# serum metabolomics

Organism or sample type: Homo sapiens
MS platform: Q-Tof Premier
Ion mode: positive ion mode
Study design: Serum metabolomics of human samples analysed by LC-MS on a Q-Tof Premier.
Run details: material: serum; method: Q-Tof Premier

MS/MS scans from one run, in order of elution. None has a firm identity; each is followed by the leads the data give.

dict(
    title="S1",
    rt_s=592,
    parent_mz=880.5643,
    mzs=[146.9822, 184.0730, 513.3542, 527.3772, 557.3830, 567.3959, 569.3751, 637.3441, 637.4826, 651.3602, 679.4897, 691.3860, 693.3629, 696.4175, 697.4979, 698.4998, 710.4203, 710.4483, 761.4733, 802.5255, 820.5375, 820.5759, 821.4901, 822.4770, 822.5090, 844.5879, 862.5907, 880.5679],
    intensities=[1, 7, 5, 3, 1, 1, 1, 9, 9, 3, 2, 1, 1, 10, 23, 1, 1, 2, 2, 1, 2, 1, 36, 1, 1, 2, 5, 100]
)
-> Tentative composition C46H84NNaO11P+.

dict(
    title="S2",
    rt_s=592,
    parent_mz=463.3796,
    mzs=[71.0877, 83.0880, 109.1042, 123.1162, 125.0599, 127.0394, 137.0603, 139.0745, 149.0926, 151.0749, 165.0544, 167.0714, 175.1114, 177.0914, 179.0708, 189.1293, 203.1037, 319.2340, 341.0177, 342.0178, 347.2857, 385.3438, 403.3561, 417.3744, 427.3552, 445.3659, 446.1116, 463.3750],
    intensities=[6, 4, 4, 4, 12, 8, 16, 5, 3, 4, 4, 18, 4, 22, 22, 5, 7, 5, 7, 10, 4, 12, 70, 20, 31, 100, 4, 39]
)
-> Ion C29H51O4+, likely [M+H]+ of C29H50O4; structure open. Confidence 0.79.
Peak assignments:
  m/z 125.0599 C7H9O2+
  m/z 127.0394 C6H7O3+
  m/z 137.0603 C8H9O2+
  m/z 151.0749 C9H11O2+
  m/z 167.0714 C9H11O3+
  m/z 175.1114 C12H15O+
  m/z 177.0914 C11H13O2+
  m/z 179.0708 C10H11O3+
  m/z 189.1293 C13H17O+
  m/z 403.3561 C27H47O2+ (C2H4O2 lost)
  m/z 417.3744 C28H49O2+ (CH2O2 lost)
  m/z 445.3659 C29H49O3+ (H2O lost)
  m/z 463.3750 precursor
Chance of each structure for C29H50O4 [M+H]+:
  0.12 CC1=C(C)C(=O)C2(CCC(C)(O)CCCC(C)CCCC(C)CCCC(C)C)OC2(C)C1=O
  0.08 Alpha-Tocospiro A, CC(=O)C1(O)C(C)=C(C)C(=O)C12CCC(C)(CCCC(C)CCCC(C)CCCC(C)C)O2
  0.08 CC1=C(CCC(C)(O)CCCC(C)CCCC(C)CCCC(C)C)C(=O)C2(C)OC2(C)C1=O
  0.06 CC(=O)C12OC(C)(CCCC(C)CCCC(C)CCCC(C)C)CCC1(O)C(=O)C(C)=C2C
  0.04 CC1=C(C)C(=O)C2(CCC(C)(CCCC(C)CCCC(C)CCCC(C)C)O2)C(C)(O)C1=O
  0.62 none of these

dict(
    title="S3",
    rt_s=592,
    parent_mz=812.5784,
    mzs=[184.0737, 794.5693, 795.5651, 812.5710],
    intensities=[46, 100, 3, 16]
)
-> Ion C45H83NO9P+, likely [M+H]+ of C45H82NO9P; structure open. Class: Glycerophospholipids. Confidence 0.87.
Peak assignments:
  m/z 184.0737 C5H15NO4P+
  m/z 794.5693 C45H81NO8P+ (H2O lost)

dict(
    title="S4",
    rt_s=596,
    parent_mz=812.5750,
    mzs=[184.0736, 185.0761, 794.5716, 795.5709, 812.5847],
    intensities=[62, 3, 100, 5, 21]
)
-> Ion C45H83NO9P+, likely [M+H]+ of C45H82NO9P; structure open. Class: Glycerophospholipids. Confidence 0.87.
Peak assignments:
  m/z 184.0736 C5H15NO4P+
  m/z 794.5716 C45H81NO8P+ (H2O lost)
  m/z 812.5847 precursor

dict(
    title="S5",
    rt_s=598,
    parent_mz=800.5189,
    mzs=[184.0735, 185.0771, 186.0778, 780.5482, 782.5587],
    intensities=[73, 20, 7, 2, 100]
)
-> The ion is C44H76NNaO8P+. This scan alone may not settle the call.

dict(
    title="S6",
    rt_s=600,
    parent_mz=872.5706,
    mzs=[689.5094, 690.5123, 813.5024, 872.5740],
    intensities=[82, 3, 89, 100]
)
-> Probably PC 40:6;O, C48H84NO9P, as [M+Na]+. Confidence 0.83.
Peak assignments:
  m/z 813.5024 C45H75NaO9P+ (C3H9N lost)
  m/z 872.5740 precursor

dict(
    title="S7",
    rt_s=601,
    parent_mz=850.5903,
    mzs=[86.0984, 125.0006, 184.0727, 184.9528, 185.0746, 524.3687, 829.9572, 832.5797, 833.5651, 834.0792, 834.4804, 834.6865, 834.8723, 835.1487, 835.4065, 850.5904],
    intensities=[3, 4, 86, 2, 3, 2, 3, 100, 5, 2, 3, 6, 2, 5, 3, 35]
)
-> Tentative composition C48H85NO9P+. Another ion of the same compound would help confirm this.

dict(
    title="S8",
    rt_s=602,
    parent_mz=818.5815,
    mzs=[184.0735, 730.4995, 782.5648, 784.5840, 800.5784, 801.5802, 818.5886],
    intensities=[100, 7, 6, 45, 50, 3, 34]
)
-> Tentatively the lipid PC 36:2;O2 (C44H84NO10P, [M+H]+). Confidence 0.56.
Peak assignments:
  m/z 184.0735 C5H15NO4P+
  m/z 730.4995 C39H73NO9P+ (C5H12O lost)
  m/z 800.5784 C44H83NO9P+ (H2O lost)
  m/z 818.5886 precursor

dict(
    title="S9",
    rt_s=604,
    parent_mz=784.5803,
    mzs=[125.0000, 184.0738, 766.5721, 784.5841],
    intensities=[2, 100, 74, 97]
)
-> Ion C44H83NO8P+, likely [M+H]+ of C44H82NO8P; structure open. Class: Glycerophospholipids. Confidence 0.82.
Peak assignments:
  m/z 184.0738 C5H15NO4P+
  m/z 766.5721 C44H81NO7P+ (H2O lost)
  m/z 784.5841 precursor

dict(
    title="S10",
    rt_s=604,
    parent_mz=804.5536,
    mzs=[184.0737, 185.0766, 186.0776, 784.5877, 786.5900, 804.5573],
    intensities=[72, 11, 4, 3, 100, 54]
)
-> Tentative composition C44H80NNaO8P+.

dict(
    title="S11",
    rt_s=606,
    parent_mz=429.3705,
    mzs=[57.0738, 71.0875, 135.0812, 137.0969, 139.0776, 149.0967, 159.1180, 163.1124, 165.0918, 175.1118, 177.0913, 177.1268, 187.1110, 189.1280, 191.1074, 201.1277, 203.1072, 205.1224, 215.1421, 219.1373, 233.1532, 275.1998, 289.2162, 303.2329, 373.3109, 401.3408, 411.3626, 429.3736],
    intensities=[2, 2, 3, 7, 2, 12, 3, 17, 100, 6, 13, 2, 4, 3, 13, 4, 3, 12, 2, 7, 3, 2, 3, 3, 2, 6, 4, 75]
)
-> Ion C29H49O2+, likely [M+H]+ of C29H48O2; structure open. Confidence 0.72.
Peak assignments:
  m/z 137.0969 C9H13O+
  m/z 149.0967 C10H13O+
  m/z 163.1124 C11H15O+
  m/z 165.0918 C10H13O2+
  m/z 175.1118 C12H15O+
  m/z 177.0913 C11H13O2+
  m/z 191.1074 C12H15O2+
  m/z 205.1224 C13H17O2+
  m/z 219.1373 C14H19O2+
  m/z 401.3408 C27H45O2+ (C2H4 lost)
  m/z 429.3736 precursor
Chance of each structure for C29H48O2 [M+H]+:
  0.30 C=C(C)CCCC(C)CCCC(C)CCCC1(C)CCc2c(C)c(O)c(C)c(C)c2O1
  0.03 C=C(C)C(CCC(C)CCCC(C)C)CCC1(C)CCc2c(C)c(O)c(C)c(C)c2O1
  0.67 none of these

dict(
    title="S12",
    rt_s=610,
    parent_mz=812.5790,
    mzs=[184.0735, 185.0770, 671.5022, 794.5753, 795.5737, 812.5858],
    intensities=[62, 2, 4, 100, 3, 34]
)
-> Ion C45H83NO9P+, likely [M+H]+ of C45H82NO9P; structure open. Confidence 0.87.
Peak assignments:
  m/z 184.0735 C5H15NO4P+
  m/z 671.5022 C38H72O7P+
  m/z 794.5753 C45H81NO8P+ (H2O lost)
  m/z 812.5858 precursor

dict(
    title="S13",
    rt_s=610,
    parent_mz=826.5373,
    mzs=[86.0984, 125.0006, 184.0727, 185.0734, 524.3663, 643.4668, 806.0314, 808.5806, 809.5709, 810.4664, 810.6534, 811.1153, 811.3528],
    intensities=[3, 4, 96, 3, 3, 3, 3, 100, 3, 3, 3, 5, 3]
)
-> Tentative composition C46H78NNaO8P+. Another ion of the same compound would help confirm this.

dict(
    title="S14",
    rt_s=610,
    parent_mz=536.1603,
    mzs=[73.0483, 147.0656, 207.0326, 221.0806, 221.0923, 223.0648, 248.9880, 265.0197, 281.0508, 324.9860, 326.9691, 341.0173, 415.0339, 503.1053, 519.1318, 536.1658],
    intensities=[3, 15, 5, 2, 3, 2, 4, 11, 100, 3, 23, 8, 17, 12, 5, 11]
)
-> Likely siloxane background ion. Confidence 0.95.

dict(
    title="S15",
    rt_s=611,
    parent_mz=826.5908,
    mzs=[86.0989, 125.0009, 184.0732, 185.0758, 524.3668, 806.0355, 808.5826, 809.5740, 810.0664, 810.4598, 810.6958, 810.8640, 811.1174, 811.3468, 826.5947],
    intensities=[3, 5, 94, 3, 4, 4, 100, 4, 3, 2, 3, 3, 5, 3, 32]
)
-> Probably PC 38:4;O, C46H84NO9P, as [M+H]+. Another ion of the same compound would help confirm this. Confidence 0.76.
Peak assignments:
  m/z 125.0009 C2H6O4P+
  m/z 184.0732 C5H15NO4P+
  m/z 808.5826 C46H83NO8P+ (H2O lost)
  m/z 809.5740 C46H82O9P+ (NH3 lost)
  m/z 826.5947 precursor

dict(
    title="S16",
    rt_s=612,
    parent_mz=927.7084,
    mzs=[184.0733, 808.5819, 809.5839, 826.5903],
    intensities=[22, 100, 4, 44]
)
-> Tentative composition C52H100N2O9P+. This scan alone may not settle the call. Some main peaks are unassigned, so the spectrum may be mixed.

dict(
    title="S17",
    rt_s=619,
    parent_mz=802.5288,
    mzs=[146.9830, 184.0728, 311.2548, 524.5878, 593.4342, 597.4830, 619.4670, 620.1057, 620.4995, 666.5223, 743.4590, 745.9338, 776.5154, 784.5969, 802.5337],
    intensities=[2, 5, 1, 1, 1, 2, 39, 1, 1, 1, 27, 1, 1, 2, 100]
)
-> Probably PC 36:5, C44H78NO8P, as [M+Na]+. Confidence 0.85.
Peak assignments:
  m/z 146.9830 C2H5NaO4P+
  m/z 802.5337 precursor

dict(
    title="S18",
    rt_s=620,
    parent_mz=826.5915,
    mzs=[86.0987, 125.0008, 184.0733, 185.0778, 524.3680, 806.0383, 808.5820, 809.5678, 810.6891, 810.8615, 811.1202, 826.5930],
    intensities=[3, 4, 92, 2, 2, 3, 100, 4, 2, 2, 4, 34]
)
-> Probably PC 38:4;O, C46H84NO9P, as [M+H]+. Another ion of the same compound would help confirm this. Confidence 0.75.
Peak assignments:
  m/z 125.0008 C2H6O4P+
  m/z 184.0733 C5H15NO4P+
  m/z 808.5820 C46H83NO8P+ (H2O lost)
  m/z 809.5678 C46H82O9P+ (NH3 lost)
  m/z 826.5930 precursor

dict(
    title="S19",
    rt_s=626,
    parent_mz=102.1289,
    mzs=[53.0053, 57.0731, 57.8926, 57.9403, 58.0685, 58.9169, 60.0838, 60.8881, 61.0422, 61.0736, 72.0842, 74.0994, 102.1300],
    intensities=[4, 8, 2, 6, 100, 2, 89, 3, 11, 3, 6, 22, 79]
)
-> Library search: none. Formula: undetermined. Losses from the precursor: C2H4 to 74.0994, C3H6 to 60.0838.
